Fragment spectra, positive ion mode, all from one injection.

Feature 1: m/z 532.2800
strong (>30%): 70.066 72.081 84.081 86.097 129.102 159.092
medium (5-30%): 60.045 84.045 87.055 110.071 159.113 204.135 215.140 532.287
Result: By mass alone: 159.113 C7H15N2O2+, 159.092 C10H11N2+, 110.071 C5H8N3+, 87.055 C3H7N2O+, 86.097 C5H12N+, 84.081 C5H10N+, 84.045 C4H6NO+, 72.081 C4H10N+, 70.066 C4H8N+, 60.045 C2H6NO+. Commonly read as 159.092 (tryptophan immonium), 110.071 (histidine immonium), 86.097 (leucine or isoleucine immonium), though other structures fit. Ranked ion formulas (unconfirmed): C31H38N3O5+ 0.22. RT = 0.7 min

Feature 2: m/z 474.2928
strong (>30%): 70.065 [C4H8N+] 72.081 [C4H10N+] 84.081 [C5H10N+] 86.097 [C5H12N+] 129.102 345.131
medium (5-30%): 84.045 [C4H6NO+] 101.071 [C4H9N2O+] 126.092 [C7H12NO+] 147.077 [C5H11N2O3+] 189.124 [C8H17N2O3+] 229.119 [C10H17N2O4+] 248.124 [C9H18N3O5+] 290.170 [C12H24N3O5+]
Result: C21H40N5O7+; most likely C21H39N5O7 as [M+H]+. No structure assigned. (p = 0.88). RT = 0.8 min

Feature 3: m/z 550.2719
strong (>30%): 86.097 [C5H12N+] 189.087 [C7H13N2O4+] 217.083 [C8H13N2O5+]
medium (5-30%): 70.066 [C4H8N+] 72.081 [C4H10N+] 74.060 [C3H8NO+] 84.081 [C5H10N+] 102.055 [C4H8NO2+] 110.072 [C5H8N3+] 129.102 171.077 [C7H11N2O3+] 185.092 [C8H13N2O3+] 215.140 [C10H19N2O3+] 221.113 [C8H17N2O5+]
Result: Ion formula probably C22H40N5O11+. (p = 0.74). RT = 0.8 min

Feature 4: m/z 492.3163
strong (>30%): 70.066 [C4H8N+] 72.081 [C4H10N+] 84.081 [C5H10N+] 86.097 [C5H12N+] 110.071 [C5H8N3+] 129.102 364.221 [C17H31N3NaO4+] 492.316 [C23H43N5NaO5+ (precursor)]
medium (5-30%): 84.045 [C4H6NO+] 87.056 [C3H7N2O+] 101.071 [C4H9N2O+] 138.053 [C5H9NNaO2+] 156.077 [C6H10N3O2+] 267.168
Result: C23H43N5NaO5+; most likely C23H43N5O5 as [M+Na]+. No structure assigned. Likely class: Polypeptides. Another ion of the same compound would help confirm this. (p = 0.82). RT = 1.1 min

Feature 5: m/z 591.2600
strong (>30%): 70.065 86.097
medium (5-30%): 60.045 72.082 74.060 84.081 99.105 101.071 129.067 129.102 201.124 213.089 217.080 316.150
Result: By mass alone: 101.071 C4H9N2O+, 86.097 C5H12N+, 84.081 C5H10N+, 74.060 C3H8NO+, 72.082 C4H10N+, 70.065 C4H8N+, 60.045 C2H6NO+. Commonly read as 86.097 (leucine or isoleucine immonium), 70.065 (proline immonium), though other structures fit. RT = 1.2 min

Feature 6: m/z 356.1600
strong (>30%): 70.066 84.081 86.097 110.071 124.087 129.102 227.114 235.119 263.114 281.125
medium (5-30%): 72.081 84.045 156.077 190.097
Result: By mass alone: 124.087 C6H10N3+, 110.071 C5H8N3+, 86.097 C5H12N+, 84.081 C5H10N+, 84.045 C4H6NO+, 72.081 C4H10N+, 70.066 C4H8N+. Commonly read as 110.071 (histidine immonium), 86.097 (leucine or isoleucine immonium), 84.081 (lysine or pipecolate immonium), though other structures fit. RT = 1.2 min

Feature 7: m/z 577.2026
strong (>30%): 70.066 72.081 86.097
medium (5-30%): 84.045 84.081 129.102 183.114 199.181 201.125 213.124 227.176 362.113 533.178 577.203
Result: By mass alone: 86.097 C5H12N+, 84.081 C5H10N+, 84.045 C4H6NO+, 72.081 C4H10N+, 70.066 C4H8N+. Commonly read as 86.097 (leucine or isoleucine immonium), 84.081 (lysine or pipecolate immonium), 70.066 (proline immonium), though other structures fit. Ranked ion formulas (unconfirmed): C27H33N2O12+ 0.32. RT = 1.2 min

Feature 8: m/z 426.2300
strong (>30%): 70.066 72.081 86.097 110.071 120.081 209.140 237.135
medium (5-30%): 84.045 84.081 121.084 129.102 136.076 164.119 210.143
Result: By mass alone: 164.119 C9H14N3+, 136.076 C8H10NO+, 120.081 C8H10N+, 110.071 C5H8N3+, 86.097 C5H12N+, 84.081 C5H10N+, 84.045 C4H6NO+, 72.081 C4H10N+, 70.066 C4H8N+. Commonly read as 136.076 (tyrosine immonium), 120.081 (phenylalanine immonium), 110.071 (histidine immonium), though other structures fit. RT = 1.4 min

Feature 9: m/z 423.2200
strong (>30%): 70.066 [C4H8N+] 72.081 [C4H10N+] 84.045 [C4H6NO+] 86.097 [C5H12N+] 110.072 [C5H8N3+] 129.103
medium (5-30%): 84.081 [C5H10N+] 102.055 [C4H8NO2+] 120.081 [C8H10N+] 166.087 [C9H12NO2+] 183.149 [C10H19N2O+] 211.144 [C11H19N2O2+] 213.124 [C10H17N2O3+] 423.223 [C18H32N4NaO6+ (precursor)]
Result: Ion formula probably C18H32N4NaO6+. Another ion of the same compound would help confirm this. (p = 0.56). RT = 1.8 min

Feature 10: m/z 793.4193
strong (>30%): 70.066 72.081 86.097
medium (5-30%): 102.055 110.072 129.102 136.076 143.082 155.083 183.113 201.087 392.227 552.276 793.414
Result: By mass alone: 143.082 C6H11N2O2+, 136.076 C8H10NO+, 110.072 C5H8N3+, 102.055 C4H8NO2+, 86.097 C5H12N+, 72.081 C4H10N+, 70.066 C4H8N+. Commonly read as 86.097 (leucine or isoleucine immonium), 70.066 (proline immonium), though other structures fit. RT = 2.3 min

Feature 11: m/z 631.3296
strong (>30%): 70.066 [C4H8N+] 72.081 [C4H10N+] 84.081 [C5H10N+] 86.097 [C5H12N+] 230.114 [C9H16N3O4+]
medium (5-30%): 84.045 [C4H6NO+] 102.055 [C4H8NO2+] 110.072 [C5H8N3+] 129.102 197.129 [C10H17N2O2+] 215.140 [C10H19N2O3+] 242.150 [C11H20N3O3+] 243.134 [C11H19N2O4+] 270.145 [C12H20N3O4+]
Result: Composition C27H47N6O11+; not identified further. A better scan would help confirm this. (p = 0.94). RT = 2.3 min

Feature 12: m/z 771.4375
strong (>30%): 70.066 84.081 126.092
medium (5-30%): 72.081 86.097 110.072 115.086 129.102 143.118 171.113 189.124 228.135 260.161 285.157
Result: By mass alone: 171.113 C8H15N2O2+, 143.118 C7H15N2O+, 126.092 C7H12NO+, 115.086 C5H11N2O+, 110.072 C5H8N3+, 86.097 C5H12N+, 84.081 C5H10N+, 72.081 C4H10N+, 70.066 C4H8N+. Commonly read as 86.097 (leucine or isoleucine immonium), 84.081 (lysine or pipecolate immonium), 70.066 (proline immonium), though other structures fit. RT = 2.3 min

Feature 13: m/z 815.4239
strong (>30%): 70.066 [C4H8N+] 72.081 [C4H10N+] 86.097 [C5H12N+] 129.102
medium (5-30%): 84.081 [C5H10N+] 110.072 [C5H8N3+] 143.118 [C7H15N2O+] 171.113 [C8H15N2O2+] 185.129 [C9H17N2O2+] 186.088 [C7H12N3O3+] 187.071 [C7H11N2O4+] 258.109 286.140 [C12H20N3O5+] 300.156 [C13H22N3O5+]
Result: Ion formula probably C34H59N10O13+. (p = 0.69). RT = 2.5 min

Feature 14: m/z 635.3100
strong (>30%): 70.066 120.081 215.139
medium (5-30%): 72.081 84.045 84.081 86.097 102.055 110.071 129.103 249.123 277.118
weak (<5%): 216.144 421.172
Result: By mass alone: 120.081 C8H10N+, 110.071 C5H8N3+, 102.055 C4H8NO2+, 86.097 C5H12N+, 84.081 C5H10N+, 84.045 C4H6NO+, 72.081 C4H10N+, 70.066 C4H8N+. Commonly read as 120.081 (phenylalanine immonium), 86.097 (leucine or isoleucine immonium), 70.066 (proline immonium), though other structures fit. RT = 2.5 min

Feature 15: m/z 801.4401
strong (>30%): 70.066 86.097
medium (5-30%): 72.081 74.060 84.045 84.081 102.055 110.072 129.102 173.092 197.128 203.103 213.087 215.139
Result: By mass alone: 173.092 C7H13N2O3+, 102.055 C4H8NO2+, 86.097 C5H12N+, 84.081 C5H10N+, 84.045 C4H6NO+, 74.060 C3H8NO+, 72.081 C4H10N+, 70.066 C4H8N+. Commonly read as 86.097 (leucine or isoleucine immonium), 84.081 (lysine or pipecolate immonium), 84.045 (glutamate or glutamine fragment), though other structures fit. RT = 2.7 min

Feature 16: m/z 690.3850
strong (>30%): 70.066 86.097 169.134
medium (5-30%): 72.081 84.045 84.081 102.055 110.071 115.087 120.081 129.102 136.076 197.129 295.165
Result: By mass alone: 169.134 C9H17N2O+, 136.076 C8H10NO+, 120.081 C8H10N+, 115.087 C5H11N2O+, 110.071 C5H8N3+, 102.055 C4H8NO2+, 86.097 C5H12N+, 84.081 C5H10N+, 84.045 C4H6NO+, 72.081 C4H10N+, 70.066 C4H8N+. Commonly read as 136.076 (tyrosine immonium), 120.081 (phenylalanine immonium), 86.097 (leucine or isoleucine immonium), though other structures fit. RT = 3.1 min

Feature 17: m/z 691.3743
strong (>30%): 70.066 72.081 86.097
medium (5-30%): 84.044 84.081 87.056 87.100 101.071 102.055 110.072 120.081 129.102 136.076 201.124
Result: By mass alone: 136.076 C8H10NO+, 120.081 C8H10N+, 110.072 C5H8N3+, 102.055 C4H8NO2+, 101.071 C4H9N2O+, 87.056 C3H7N2O+, 86.097 C5H12N+, 84.081 C5H10N+, 84.044 C4H6NO+, 72.081 C4H10N+, 70.066 C4H8N+. Commonly read as 120.081 (phenylalanine immonium), 110.072 (histidine immonium), 86.097 (leucine or isoleucine immonium), though other structures fit. Ranked ion formulas (unconfirmed): C43H51N2O6+ 0.13. RT = 3.3 min

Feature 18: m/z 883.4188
strong (>30%): 70.066 [C4H8N+] 72.081 [C4H10N+] 86.097 [C5H12N+] 120.081 [C8H10N+] 129.102
medium (5-30%): 69.070 [C5H9+] 84.045 [C4H6NO+] 84.081 [C5H10N+] 110.071 [C5H8N3+] 183.149 [C10H19N2O+] 201.124 [C9H17N2O3+] 213.087 [C9H13N2O4+] 219.150 [C13H19N2O+] 230.077 [C8H12N3O5+]
Result: C42H59N8O13+; most likely C42H58N8O13 as [M+H]+. No structure assigned. Likely class: Carboxylic acids and derivatives. (p = 0.88). RT = 3.4 min.
Possible structures for C42H58N8O13 [M+H]+ (probability): CCC(C)C(NC(=O)C(CC(=O)O)NC(=O)C(CC(N)=O)NC(=O)C(NC(=O)C(N)Cc1ccccc1)C(C)C)C(=O)NC(Cc1ccccc1)C(=O)NC(CCC(=O)O)C(=O)O (in silico), p=11% | something else, p=89%

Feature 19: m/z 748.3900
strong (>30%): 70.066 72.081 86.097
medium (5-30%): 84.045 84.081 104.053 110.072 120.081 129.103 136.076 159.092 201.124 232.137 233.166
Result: By mass alone: 159.092 C10H11N2+, 136.076 C8H10NO+, 120.081 C8H10N+, 110.072 C5H8N3+, 86.097 C5H12N+, 84.081 C5H10N+, 84.045 C4H6NO+, 72.081 C4H10N+, 70.066 C4H8N+. Commonly read as 159.092 (tryptophan immonium), 120.081 (phenylalanine immonium), 86.097 (leucine or isoleucine immonium), though other structures fit. RT = 3.7 min

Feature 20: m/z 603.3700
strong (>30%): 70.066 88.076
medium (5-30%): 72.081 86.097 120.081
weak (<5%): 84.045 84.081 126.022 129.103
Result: By mass alone: 120.081 C8H10N+, 88.076 C4H10NO+, 86.097 C5H12N+, 72.081 C4H10N+, 70.066 C4H8N+. Commonly read as 86.097 (leucine or isoleucine immonium), 70.066 (proline immonium), though other structures fit. Ranked ion formulas (unconfirmed): C39H47N4O2+ 0.09. RT = 3.8 min

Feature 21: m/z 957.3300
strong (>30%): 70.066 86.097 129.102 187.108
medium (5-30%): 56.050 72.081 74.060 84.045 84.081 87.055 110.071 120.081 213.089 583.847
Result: By mass alone: 120.081 C8H10N+, 110.071 C5H8N3+, 87.055 C3H7N2O+, 86.097 C5H12N+, 84.081 C5H10N+, 84.045 C4H6NO+, 74.060 C3H8NO+, 72.081 C4H10N+, 70.066 C4H8N+, 56.050 C3H6N+. Commonly read as 120.081 (phenylalanine immonium), 86.097 (leucine or isoleucine immonium), 84.081 (lysine or pipecolate immonium), though other structures fit. RT = 4.1 min

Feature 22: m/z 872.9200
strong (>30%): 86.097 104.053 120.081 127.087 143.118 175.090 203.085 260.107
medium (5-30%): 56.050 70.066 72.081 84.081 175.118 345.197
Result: By mass alone: 143.118 C7H15N2O+, 127.087 C6H11N2O+, 120.081 C8H10N+, 86.097 C5H12N+, 84.081 C5H10N+, 72.081 C4H10N+, 70.066 C4H8N+, 56.050 C3H6N+. Commonly read as 120.081 (phenylalanine immonium), 86.097 (leucine or isoleucine immonium), 70.066 (proline immonium), though other structures fit. RT = 4.1 min

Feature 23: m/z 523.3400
strong (>30%): 86.097 [C5H12N+] 133.061 [C4H9N2O3+] 148.004 337.254
medium (5-30%): 70.065 [C4H8N+] 87.055 [C3H7N2O+] 110.071 120.081 [C8H10N+] 136.077 [C8H10NO+] 150.000 319.241 469.309 486.266 487.270
Result: Likely Asn-CA, CC(CCC(=O)NC(CC(N)=O)C(=O)O)C1CCC2C3C(O)CC4CC(O)CCC4(C)C3CC(O)C12C or a close isomer (C28H46N2O7, [M+H]+). Likely class: Steroids and steroid derivatives. (p = 0.86). RT = 4.3 min.
Possible structures for C28H46N2O7 [M+H]+ (probability): Asn-CA, CC(CCC(=O)NC(CC(N)=O)C(=O)O)C1CCC2C3C(O)CC4CC(O)CCC4(C)C3CC(O)C12C, p=24% | something else, p=76%

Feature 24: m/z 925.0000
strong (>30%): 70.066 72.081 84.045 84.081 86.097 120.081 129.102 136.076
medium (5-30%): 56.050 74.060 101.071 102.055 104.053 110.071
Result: By mass alone: 136.076 C8H10NO+, 120.081 C8H10N+, 110.071 C5H8N3+, 102.055 C4H8NO2+, 101.071 C4H9N2O+, 86.097 C5H12N+, 84.081 C5H10N+, 84.045 C4H6NO+, 74.060 C3H8NO+, 72.081 C4H10N+, 70.066 C4H8N+, 56.050 C3H6N+. Commonly read as 136.076 (tyrosine immonium), 120.081 (phenylalanine immonium), 110.071 (histidine immonium), though other structures fit. RT = 4.3 min

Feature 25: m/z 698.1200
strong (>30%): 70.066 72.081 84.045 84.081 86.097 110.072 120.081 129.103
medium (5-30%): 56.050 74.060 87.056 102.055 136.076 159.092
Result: By mass alone: 159.092 C10H11N2+, 136.076 C8H10NO+, 120.081 C8H10N+, 110.072 C5H8N3+, 102.055 C4H8NO2+, 87.056 C3H7N2O+, 86.097 C5H12N+, 84.081 C5H10N+, 84.045 C4H6NO+, 74.060 C3H8NO+, 72.081 C4H10N+, 70.066 C4H8N+, 56.050 C3H6N+. Commonly read as 136.076 (tyrosine immonium), 120.081 (phenylalanine immonium), 110.072 (histidine immonium), though other structures fit. RT = 4.5 min

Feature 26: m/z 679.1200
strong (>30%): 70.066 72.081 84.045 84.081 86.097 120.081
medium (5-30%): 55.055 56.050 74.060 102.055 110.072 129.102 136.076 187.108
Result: By mass alone: 136.076 C8H10NO+, 120.081 C8H10N+, 110.072 C5H8N3+, 102.055 C4H8NO2+, 86.097 C5H12N+, 84.081 C5H10N+, 84.045 C4H6NO+, 74.060 C3H8NO+, 72.081 C4H10N+, 70.066 C4H8N+, 56.050 C3H6N+, 55.055 C4H7+. Commonly read as 136.076 (tyrosine immonium), 120.081 (phenylalanine immonium), 110.072 (histidine immonium), though other structures fit. RT = 4.5 min

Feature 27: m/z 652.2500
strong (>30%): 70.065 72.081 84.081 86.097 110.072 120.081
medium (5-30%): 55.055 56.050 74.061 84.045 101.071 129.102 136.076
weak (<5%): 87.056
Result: By mass alone: 136.076 C8H10NO+, 120.081 C8H10N+, 110.072 C5H8N3+, 101.071 C4H9N2O+, 86.097 C5H12N+, 84.081 C5H10N+, 84.045 C4H6NO+, 74.061 C3H8NO+, 72.081 C4H10N+, 70.065 C4H8N+, 56.050 C3H6N+, 55.055 C4H7+. Commonly read as 120.081 (phenylalanine immonium), 110.072 (histidine immonium), 86.097 (leucine or isoleucine immonium), though other structures fit. Ranked ion formulas (unconfirmed): C33H38N3O11+ 0.10. RT = 4.5 min

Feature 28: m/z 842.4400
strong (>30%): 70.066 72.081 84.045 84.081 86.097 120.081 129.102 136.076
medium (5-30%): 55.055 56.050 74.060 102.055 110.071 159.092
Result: By mass alone: 159.092 C10H11N2+, 136.076 C8H10NO+, 120.081 C8H10N+, 110.071 C5H8N3+, 102.055 C4H8NO2+, 86.097 C5H12N+, 84.081 C5H10N+, 84.045 C4H6NO+, 74.060 C3H8NO+, 72.081 C4H10N+, 70.066 C4H8N+, 56.050 C3H6N+, 55.055 C4H7+. Commonly read as 136.076 (tyrosine immonium), 120.081 (phenylalanine immonium), 110.071 (histidine immonium), though other structures fit. RT = 4.6 min

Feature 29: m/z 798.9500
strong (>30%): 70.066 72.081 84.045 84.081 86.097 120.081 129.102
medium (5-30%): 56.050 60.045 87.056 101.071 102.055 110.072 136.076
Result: By mass alone: 136.076 C8H10NO+, 120.081 C8H10N+, 110.072 C5H8N3+, 102.055 C4H8NO2+, 101.071 C4H9N2O+, 87.056 C3H7N2O+, 86.097 C5H12N+, 84.081 C5H10N+, 84.045 C4H6NO+, 72.081 C4H10N+, 70.066 C4H8N+, 60.045 C2H6NO+, 56.050 C3H6N+. Commonly read as 136.076 (tyrosine immonium), 120.081 (phenylalanine immonium), 86.097 (leucine or isoleucine immonium), though other structures fit. RT = 4.7 min

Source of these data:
Organism: Mus musculus
Acquired on: Q Exactive
Study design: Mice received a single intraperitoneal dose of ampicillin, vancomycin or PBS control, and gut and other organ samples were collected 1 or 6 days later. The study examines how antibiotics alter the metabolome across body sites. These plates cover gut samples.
Extract: methanol-water (1:1)
Material: duodenum
Method: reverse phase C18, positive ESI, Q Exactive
Study: ABX 3D Mouse Plates 1-16
